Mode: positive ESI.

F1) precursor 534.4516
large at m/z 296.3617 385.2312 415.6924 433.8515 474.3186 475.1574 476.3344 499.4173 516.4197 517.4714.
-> Ion formula probably C33H60NO4+. A better scan would help confirm this. Retention 88.3 min.

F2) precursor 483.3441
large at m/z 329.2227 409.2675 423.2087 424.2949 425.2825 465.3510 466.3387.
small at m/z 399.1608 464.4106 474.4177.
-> Ion formula probably C29H48NaO4+. This ion alone may not settle the call. Retention 88.4 min.

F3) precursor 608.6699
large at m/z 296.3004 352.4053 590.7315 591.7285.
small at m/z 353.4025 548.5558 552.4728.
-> Ion formula probably C41H86NO+. Retention 88.5 min.

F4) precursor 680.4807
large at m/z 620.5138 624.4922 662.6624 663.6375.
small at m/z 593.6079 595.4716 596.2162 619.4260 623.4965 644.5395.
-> Ion formula probably C42H67NO4P+. This ion alone may not settle the call. Some main peaks are unassigned, so the spectrum may be mixed. Retention 88.7 min.

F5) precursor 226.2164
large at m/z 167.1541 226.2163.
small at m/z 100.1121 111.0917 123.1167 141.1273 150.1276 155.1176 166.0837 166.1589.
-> Ion formula probably C14H28NO+. The call may need more than this one scan. Retention 88.8 min.

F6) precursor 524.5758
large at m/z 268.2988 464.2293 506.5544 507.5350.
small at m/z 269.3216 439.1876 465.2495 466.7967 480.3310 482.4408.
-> Ion formula probably C35H74NO+. Retention 88.9 min.

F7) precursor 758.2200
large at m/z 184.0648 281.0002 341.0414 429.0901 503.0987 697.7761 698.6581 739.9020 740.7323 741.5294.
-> Reads as siloxane background ion. A better scan would help confirm this. Retention 88.9 min.

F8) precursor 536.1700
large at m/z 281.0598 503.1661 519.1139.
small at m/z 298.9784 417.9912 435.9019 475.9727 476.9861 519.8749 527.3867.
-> Reads as siloxane background ion. A better scan would help confirm this. Retention 89.2 min.

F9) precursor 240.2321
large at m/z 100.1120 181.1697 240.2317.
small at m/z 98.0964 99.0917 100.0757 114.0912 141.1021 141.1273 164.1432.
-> Ion formula probably C15H30NO+. Retention 89.9 min.

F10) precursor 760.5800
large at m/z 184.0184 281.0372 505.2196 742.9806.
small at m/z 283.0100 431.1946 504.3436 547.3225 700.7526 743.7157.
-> Ion formula probably C42H83NO8P+. This ion alone may not settle the call. Some main peaks are unassigned, so the spectrum may be mixed. Retention 90.0 min.

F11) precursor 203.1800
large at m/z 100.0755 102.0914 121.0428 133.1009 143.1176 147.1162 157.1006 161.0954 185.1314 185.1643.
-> Low-mass fragments fit 147.1162 C11H15+, 133.1009 C10H13+. No formula scored well. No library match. Retention 90.0 min.

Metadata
Sample origin: Homo sapiens
Instrument: LTQ Orbitrap Velos
Method: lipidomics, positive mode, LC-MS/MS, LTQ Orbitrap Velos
Time: 48 h
Treatment: mock infection
Material: primary human airway epithelial cells
Extract: MPLEx chloroform/methanol, lipid phase
Title: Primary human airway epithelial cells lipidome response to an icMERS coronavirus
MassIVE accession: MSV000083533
